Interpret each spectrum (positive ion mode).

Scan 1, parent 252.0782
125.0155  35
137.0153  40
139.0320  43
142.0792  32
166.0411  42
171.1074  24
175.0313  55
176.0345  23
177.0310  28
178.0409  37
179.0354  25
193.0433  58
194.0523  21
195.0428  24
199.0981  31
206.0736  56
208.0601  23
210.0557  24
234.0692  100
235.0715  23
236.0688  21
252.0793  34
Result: Ion C13H15ClNO2+, likely [M+H]+ of C13H14ClNO2; structure open. RT = 142 s.
Structure candidates for C13H14ClNO2 [M+H]+, most likely first: Pirprofen, CC(C(=O)O)c1ccc(N2CC=CC2)c(Cl)c1, p=0.26; not listed, p=0.74
Peaks: 252.0793 precursor; 234.0692 C13H13ClNO+ (H2O lost); 206.0736 C12H13ClN+ (CH2O2 lost); 193.0433 C11H10ClO+ (C2H5NO lost); 178.0409 C10H9ClN+ (C3H6O2 lost); 175.0313 C11H8Cl+ (C2H7NO2 lost); 166.0411 C9H9ClN+ (C4H6O2 lost); 139.0320 C8H8Cl+; 137.0153 C8H6Cl+; 125.0155 C7H6Cl+

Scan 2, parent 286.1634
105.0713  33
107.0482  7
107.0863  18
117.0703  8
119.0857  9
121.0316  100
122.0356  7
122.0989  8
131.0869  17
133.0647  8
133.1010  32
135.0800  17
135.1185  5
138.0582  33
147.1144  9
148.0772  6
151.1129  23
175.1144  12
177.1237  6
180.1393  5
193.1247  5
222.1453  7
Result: Fragments with one fitting formula: 135.1185 C10H15+, 117.0703 C9H9+, 107.0863 C8H11+. RT = 192 s

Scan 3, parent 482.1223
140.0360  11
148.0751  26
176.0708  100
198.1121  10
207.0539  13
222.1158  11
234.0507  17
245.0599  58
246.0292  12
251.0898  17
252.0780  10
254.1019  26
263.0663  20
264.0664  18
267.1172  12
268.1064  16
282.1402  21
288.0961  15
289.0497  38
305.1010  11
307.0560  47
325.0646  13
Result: Formula candidates: C21H25NO10P+ (score 0.10, explains 100%). RT = 123 s

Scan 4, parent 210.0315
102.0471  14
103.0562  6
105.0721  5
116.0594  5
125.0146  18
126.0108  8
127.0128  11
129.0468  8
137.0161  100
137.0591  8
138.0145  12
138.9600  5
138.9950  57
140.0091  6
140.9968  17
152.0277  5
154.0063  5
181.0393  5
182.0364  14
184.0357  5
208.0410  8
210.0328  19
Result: Ion C10H9ClNO2+, likely [M+H]+ of C10H8ClNO2; structure open. RT = 210 s.
Peaks: 210.0328 precursor; 182.0364 C9H9ClNO+ (CO lost); 154.0063 C7H5ClNO+ (C3H4O lost); 152.0277 C8H7ClN+ (C2H2O2 lost); 138.9950 C7H4ClO+ (C3H5NO lost); 137.0591 C8H9O2+ (C2ClN lost); 137.0161 C8H6Cl+ (C2H3NO2 lost); 126.0108 C6H5ClN+ (C4H4O2 lost); 125.0146 C7H6Cl+ (C3H3NO2 lost)

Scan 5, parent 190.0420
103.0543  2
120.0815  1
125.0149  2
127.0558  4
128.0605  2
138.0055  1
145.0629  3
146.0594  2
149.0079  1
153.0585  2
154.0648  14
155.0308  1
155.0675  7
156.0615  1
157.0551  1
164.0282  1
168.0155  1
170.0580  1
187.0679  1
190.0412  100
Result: Best ion formula, uncertain: C11H9ClN+. RT = 209 s.
Peaks: 190.0412 precursor; 154.0648 C11H8N+ (HCl lost); 127.0558 C10H7+ (CH2ClN lost); 125.0149 C7H6Cl+ (C4H3N lost); 103.0543 C8H7+ (C3H2ClN lost)

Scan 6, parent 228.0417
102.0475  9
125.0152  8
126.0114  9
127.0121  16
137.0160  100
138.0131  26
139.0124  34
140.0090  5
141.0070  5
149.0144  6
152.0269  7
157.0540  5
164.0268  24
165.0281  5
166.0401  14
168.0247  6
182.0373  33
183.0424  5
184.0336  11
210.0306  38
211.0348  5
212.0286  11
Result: Best ion formula, uncertain: C10H11ClNO3+. RT = 207 s.
Peaks: 210.0306 C10H9ClNO2+ (H2O lost); 182.0373 C9H9ClNO+ (CH2O2 lost); 164.0268 C9H7ClN+ (CH2O2 + H2O lost); 152.0269 C8H7ClN+ (C2H4O3 lost); 149.0144 C9H6Cl+ (CH5NO3 lost); 137.0160 C8H6Cl+ (C2H5NO3 lost); 126.0114 C6H5ClN+; 125.0152 C7H6Cl+

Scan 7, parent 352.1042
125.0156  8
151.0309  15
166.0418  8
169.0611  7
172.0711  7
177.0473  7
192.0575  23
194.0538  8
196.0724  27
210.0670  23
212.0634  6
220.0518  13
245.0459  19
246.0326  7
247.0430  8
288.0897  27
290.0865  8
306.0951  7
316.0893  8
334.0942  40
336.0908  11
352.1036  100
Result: Best ion formula, uncertain: C16H19ClN3O4+. RT = 191 s.
Peaks: 352.1036 precursor; 334.0942 C16H17ClN3O3+ (H2O lost); 288.0897 C15H15ClN3O+ (CH2O2 + H2O lost); 246.0326 C13H9ClNO2+; 245.0459 C13H10ClN2O+; 210.0670 C11H13ClNO+; 177.0473 C11H10Cl+; 172.0711 C6H10N3O3+; 125.0156 C7H6Cl+

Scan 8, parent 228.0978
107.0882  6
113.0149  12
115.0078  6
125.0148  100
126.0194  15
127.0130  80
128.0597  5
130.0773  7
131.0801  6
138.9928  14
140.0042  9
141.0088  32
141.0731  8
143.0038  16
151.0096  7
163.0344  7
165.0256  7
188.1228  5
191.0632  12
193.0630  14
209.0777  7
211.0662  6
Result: Neutral losses: H2O + NH3 to 193.0630. Fragments with one fitting formula: 131.0801 C5H11N2O2+. RT = 150 s

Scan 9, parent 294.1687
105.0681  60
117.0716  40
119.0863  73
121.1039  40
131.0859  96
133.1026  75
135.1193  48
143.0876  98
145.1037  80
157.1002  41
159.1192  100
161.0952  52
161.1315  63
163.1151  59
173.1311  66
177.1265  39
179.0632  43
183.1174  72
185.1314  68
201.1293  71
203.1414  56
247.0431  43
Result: Best ion formula, uncertain: C16H24NO4+. RT = 205 s.
Peaks: 203.1414 C14H19O+ (C2H5NO3 lost); 201.1293 C14H17O+ (C2H7NO3 lost); 185.1314 C14H17+; 183.1174 C14H15+; 177.1265 C12H17O+; 173.1311 C13H17+; 161.1315 C12H17+; 161.0952 C11H13O+; 157.1002 C12H13+; 133.1026 C10H13+; 131.0859 C10H11+; 119.0863 C9H11+; 117.0716 C9H9+

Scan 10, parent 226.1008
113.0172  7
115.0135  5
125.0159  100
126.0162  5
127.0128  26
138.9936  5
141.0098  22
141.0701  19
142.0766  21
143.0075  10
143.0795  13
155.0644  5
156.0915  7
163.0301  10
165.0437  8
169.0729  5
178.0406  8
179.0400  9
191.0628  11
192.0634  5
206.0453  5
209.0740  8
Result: Neutral losses: H2O + NH3 to 191.0628. Formula candidates: C10H16N3OS+ (score 0.08, explains 34%). RT = 125 s

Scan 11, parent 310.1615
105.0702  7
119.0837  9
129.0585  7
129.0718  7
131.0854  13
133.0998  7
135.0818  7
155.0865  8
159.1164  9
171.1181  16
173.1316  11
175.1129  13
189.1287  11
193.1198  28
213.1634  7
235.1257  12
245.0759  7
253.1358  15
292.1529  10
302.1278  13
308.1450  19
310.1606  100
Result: Neutral losses: H2O to 292.1529. RT = 206 s

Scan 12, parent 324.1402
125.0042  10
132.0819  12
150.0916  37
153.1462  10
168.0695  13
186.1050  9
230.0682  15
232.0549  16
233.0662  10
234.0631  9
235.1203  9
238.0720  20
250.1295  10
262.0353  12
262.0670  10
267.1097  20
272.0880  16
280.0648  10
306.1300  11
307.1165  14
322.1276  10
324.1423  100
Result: Neutral losses: NH3 to 307.1165, H2O to 306.1300. RT = 148 s

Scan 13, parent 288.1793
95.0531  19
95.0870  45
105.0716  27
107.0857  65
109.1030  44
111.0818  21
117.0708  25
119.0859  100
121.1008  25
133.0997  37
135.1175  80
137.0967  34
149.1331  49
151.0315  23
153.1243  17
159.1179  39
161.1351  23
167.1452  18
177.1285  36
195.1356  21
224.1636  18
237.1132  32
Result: Best ion formula, uncertain: C14H26NO5+. This spectrum alone may not be enough to confirm it. RT = 204 s.
Peaks: 224.1636 C13H22NO2+ (CH2O2 + H2O lost); 177.1285 C12H17O+; 159.1179 C12H15+; 149.1331 C11H17+; 137.0967 C9H13O+; 135.1175 C10H15+; 133.0997 C10H13+; 121.1008 C9H13+; 119.0859 C9H11+; 117.0708 C9H9+; 111.0818 C7H11O+; 109.1030 C8H13+; 107.0857 C8H11+; 105.0716 C8H9+; 95.0870 C7H11+

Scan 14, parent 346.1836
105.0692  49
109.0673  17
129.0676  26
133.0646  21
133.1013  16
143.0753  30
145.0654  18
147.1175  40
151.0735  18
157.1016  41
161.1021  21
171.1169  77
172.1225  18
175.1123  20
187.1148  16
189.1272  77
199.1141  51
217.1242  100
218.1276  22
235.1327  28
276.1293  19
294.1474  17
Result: Best ion formula, uncertain: C16H28NO7+. RT = 174 s.
Peaks: 235.1327 C14H19O3+; 217.1242 C14H17O2+; 199.1141 C14H15O+; 189.1272 C13H17O+; 175.1123 C12H15O+; 171.1169 C13H15+; 157.1016 C12H13+; 147.1175 C11H15+; 145.0654 C10H9O+; 133.1013 C10H13+; 133.0646 C9H9O+; 105.0692 C8H9+

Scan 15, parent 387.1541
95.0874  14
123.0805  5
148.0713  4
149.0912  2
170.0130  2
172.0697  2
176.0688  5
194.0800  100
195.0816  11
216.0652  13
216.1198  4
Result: Best ion formula, uncertain: C20H23N2O6+. RT = 128 s.
Peaks: 216.0652 C12H10NO3+; 194.0800 C10H12NO3+; 123.0805 C8H11O+

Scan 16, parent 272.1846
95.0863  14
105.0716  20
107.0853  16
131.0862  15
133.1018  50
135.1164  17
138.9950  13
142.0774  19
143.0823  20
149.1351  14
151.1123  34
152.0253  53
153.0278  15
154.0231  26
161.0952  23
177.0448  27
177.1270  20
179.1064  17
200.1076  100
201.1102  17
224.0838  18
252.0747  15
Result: Fragments with one fitting formula: 95.0863 C7H11+. RT = 208 s

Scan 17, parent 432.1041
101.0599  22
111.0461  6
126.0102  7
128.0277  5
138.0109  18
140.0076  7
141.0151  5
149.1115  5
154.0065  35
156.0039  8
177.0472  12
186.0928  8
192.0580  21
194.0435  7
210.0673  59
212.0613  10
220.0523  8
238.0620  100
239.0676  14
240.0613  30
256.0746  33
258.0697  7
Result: Neutral losses: C6H8O6 to 256.0746. Formula candidates: C16H22N3O9S+ (score 0.16, explains 97%). RT = 210 s

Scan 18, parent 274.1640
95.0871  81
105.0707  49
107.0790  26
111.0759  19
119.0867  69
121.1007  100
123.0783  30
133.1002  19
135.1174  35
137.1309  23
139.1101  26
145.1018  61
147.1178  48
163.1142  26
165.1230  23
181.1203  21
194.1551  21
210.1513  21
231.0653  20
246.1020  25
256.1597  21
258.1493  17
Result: Best ion formula, uncertain: C13H24NO5+. RT = 183 s.
Peaks: 210.1513 C12H20NO2+ (CH2O2 + H2O lost); 194.1551 C12H20NO+ (CH4O4 lost); 147.1178 C11H15+; 145.1018 C11H13+; 137.1309 C10H17+; 135.1174 C10H15+; 133.1002 C10H13+; 121.1007 C9H13+; 119.0867 C9H11+; 105.0707 C8H9+; 95.0871 C7H11+

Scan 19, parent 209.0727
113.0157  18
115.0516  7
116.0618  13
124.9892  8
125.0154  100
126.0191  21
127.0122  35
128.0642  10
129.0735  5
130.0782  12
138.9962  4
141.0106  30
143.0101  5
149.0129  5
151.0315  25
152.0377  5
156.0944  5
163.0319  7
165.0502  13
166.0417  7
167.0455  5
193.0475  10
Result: Ion C12H14ClO+, likely [M+H]+ of C12H13ClO; structure open. RT = 131 s.
Structure candidates for C12H13ClO [M+H]+, most likely first: (2-chlorophenyl)-cyclopentylmethanone, O=C(c1ccccc1Cl)C1CCCC1, p=0.18; (4-chlorophenyl)-cyclopentylmethanone, O=C(c1ccc(Cl)cc1)C1CCCC1, p=0.06; not listed, p=0.76
Peaks: 163.0319 C10H8Cl+ (C2H6O lost); 151.0315 C9H8Cl+ (C3H6O lost); 141.0106 C7H6ClO+ (C5H8 lost); 138.9962 C7H4ClO+ (C5H10 lost); 125.0154 C7H6Cl+ (C5H8O lost); 113.0157 C6H6Cl+ (C6H8O lost)

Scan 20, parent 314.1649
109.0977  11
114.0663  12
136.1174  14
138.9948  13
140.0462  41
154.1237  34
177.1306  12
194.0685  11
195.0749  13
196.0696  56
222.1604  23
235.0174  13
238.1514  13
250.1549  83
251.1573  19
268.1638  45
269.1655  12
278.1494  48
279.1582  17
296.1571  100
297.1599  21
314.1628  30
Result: Neutral losses: H2O to 296.1571. RT = 166 s

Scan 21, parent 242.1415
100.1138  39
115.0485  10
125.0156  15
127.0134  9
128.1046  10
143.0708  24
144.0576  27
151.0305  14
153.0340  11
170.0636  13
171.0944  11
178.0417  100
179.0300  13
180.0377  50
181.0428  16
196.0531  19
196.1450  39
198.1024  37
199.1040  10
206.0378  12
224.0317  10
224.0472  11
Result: Fragments with one fitting formula: 100.1138 C6H14N+. RT = 153 s

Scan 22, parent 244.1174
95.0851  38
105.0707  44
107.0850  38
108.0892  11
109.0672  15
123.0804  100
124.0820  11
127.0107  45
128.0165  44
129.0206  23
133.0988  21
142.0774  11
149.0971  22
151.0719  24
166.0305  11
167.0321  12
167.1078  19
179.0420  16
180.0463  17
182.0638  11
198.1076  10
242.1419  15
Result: Best ion formula, uncertain: C11H18NO5+. RT = 164 s.
Peaks: 167.1078 C10H15O2+ (CH3NO3 lost); 149.0971 C10H13O+ (CH5NO4 lost); 123.0804 C8H11O+; 107.0850 C8H11+; 105.0707 C8H9+; 95.0851 C7H11+

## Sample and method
Source given for the study: animalia
Instrument: maXis
Preparation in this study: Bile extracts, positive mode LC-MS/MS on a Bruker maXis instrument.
Material: bile
Method: positive mode LC-MS/MS, maXis
Data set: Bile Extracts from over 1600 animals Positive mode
